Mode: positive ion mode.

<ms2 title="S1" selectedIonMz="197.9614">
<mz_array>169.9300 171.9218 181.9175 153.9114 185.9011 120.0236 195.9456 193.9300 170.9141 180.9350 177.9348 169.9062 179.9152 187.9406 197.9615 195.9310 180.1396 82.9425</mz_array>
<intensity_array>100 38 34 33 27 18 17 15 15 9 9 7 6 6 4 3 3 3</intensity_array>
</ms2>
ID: Reads as inorganic or metal-containing ion. (p = 0.80). RT 26.0 min.

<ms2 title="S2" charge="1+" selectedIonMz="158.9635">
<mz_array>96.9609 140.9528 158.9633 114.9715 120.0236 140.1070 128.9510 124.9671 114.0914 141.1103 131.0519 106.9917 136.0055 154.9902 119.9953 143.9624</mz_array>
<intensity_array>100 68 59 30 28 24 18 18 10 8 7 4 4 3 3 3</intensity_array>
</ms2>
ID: Reads as inorganic or metal-containing ion. (p = 0.80). RT 21.7 min.

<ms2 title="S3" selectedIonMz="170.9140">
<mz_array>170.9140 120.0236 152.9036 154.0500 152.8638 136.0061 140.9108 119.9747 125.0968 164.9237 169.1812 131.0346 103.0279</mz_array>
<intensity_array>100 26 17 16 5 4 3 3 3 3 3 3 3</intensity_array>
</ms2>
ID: Reads as inorganic or metal-containing ion. A better scan would help confirm this. (p = 0.64). RT 24.1 min.

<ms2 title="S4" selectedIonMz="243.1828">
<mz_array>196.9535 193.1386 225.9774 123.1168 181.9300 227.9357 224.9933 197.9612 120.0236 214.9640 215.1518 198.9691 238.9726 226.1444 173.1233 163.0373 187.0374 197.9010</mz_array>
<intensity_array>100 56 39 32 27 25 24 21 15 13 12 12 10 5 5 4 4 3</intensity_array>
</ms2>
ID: Neutral losses: C2H4 to 215.1518. RT 24.3 min.

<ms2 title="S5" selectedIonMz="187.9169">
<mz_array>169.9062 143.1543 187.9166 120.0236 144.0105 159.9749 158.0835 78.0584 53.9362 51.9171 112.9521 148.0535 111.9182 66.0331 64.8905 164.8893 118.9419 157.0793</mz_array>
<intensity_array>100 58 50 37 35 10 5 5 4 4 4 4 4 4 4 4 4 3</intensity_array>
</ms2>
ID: Neutral losses: H2O to 169.9062. RT 26.1 min.

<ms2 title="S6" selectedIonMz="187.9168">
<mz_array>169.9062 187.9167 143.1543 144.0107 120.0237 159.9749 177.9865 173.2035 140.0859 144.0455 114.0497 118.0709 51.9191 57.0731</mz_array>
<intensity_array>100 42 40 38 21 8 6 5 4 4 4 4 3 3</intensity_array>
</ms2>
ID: Neutral losses: H2O to 169.9062. RT 24.0 min.

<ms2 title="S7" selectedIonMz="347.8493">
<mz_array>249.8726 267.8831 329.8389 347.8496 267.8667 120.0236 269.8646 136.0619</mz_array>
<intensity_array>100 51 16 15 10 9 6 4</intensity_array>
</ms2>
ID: Reads as inorganic or metal-containing ion. (p = 0.80). RT 22.0 min.

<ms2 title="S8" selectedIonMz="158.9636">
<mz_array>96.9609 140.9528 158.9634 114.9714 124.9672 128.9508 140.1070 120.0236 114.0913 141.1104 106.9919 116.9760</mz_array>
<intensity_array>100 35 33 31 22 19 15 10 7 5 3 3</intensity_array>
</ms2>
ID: Reads as inorganic or metal-containing ion. (p = 0.80). RT 24.5 min.

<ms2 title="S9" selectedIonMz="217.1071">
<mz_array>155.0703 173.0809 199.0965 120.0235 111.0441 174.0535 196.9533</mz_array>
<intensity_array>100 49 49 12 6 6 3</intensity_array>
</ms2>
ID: Tentative composition C10H17O5+. This spectrum alone may not be enough to confirm it. (p = 0.77). RT 25.1 min.
Ranked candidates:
- bis(2-hydroxyethyl) hexanedioate, O=C(CCCCC(=O)OCCO)OCCO as [M+H-H2O]+, p=10%
- Lactone G (AA-DEG), O=C1CCCCC(=O)OCCOCCO1 as [M+H]+, p=10%
- 6-[2-(2-hydroxyethoxy)ethoxy]-6-oxohexanoic acid, O=C(O)CCCCC(=O)OCCOCCO as [M+H-H2O]+, p=7%
- none of these, p=73%
Annotated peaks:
- 199.0965: C10H15O4+ loss of H2O
- 173.0809: C8H13O4+ loss of C2H4O
- 155.0703: C8H11O3+ loss of C2H6O2
- 111.0441: C6H7O2+ loss of C4H10O3

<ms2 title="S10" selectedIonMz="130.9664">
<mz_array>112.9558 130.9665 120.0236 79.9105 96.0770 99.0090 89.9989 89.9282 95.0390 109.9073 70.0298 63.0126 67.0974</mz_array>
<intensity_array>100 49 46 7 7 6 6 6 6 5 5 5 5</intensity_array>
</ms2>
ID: Neutral losses: H2O to 112.9558. RT 26.5 min.

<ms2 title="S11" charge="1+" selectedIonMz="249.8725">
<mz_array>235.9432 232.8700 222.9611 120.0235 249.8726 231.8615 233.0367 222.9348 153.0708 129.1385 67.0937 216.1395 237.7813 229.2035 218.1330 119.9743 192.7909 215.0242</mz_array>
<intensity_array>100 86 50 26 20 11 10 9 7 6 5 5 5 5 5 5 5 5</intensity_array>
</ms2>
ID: Reads as inorganic or metal-containing ion. (p = 0.80). RT 23.0 min.

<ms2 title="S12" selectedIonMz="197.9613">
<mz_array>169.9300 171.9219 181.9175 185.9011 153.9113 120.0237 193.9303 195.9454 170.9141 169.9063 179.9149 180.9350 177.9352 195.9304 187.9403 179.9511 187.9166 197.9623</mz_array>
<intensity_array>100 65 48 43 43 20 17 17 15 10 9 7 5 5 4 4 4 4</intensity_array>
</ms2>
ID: Reads as inorganic or metal-containing ion. (p = 0.80). RT 22.8 min.

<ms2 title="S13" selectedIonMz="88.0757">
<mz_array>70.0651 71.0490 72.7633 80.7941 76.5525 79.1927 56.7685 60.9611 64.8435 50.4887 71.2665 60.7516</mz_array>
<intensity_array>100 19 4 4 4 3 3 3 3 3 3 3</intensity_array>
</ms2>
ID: Ion C4H10NO+, likely [M+H]+ of C4H9NO; structure open. (p = 0.93). RT 24.7 min.
Ranked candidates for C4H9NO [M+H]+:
- 3-amino-2-methylprop-2-en-1-ol, CC(=CN)CO, p=18%
- 3-aminobut-3-en-2-ol, C=C(N)C(C)O, p=14%
- 2-methylazetidin-2-ol, CC1(O)CCN1, p=10%
- 2-(1-Aziridinyl)ethanol, OCCN1CC1, p=6%
- none of these, p=52%
Annotated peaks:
- 71.0490: C4H7O+ loss of NH3
- 70.0651: C4H8N+ loss of H2O

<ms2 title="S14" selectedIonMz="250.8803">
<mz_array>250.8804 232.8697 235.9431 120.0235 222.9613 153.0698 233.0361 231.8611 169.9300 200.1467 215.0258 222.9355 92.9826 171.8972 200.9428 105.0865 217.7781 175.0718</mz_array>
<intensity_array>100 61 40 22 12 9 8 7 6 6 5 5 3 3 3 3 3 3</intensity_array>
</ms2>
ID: Reads as inorganic or metal-containing ion. (p = 0.80). RT 25.1 min.

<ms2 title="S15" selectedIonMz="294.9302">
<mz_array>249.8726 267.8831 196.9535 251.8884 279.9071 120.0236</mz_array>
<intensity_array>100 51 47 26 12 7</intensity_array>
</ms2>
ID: Reads as inorganic or metal-containing ion. (p = 0.80). RT 23.1 min.

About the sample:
Source given for the study: environmental samples
Instrument: LTQ Orbitrap Velos Pro
Health: hydraulic fracturing unimpacted
Treatment: DBNPA biocide
Microcosm type: biotic
Material: stream water
Time: day 28
Setting: East Elk stream
Dataset: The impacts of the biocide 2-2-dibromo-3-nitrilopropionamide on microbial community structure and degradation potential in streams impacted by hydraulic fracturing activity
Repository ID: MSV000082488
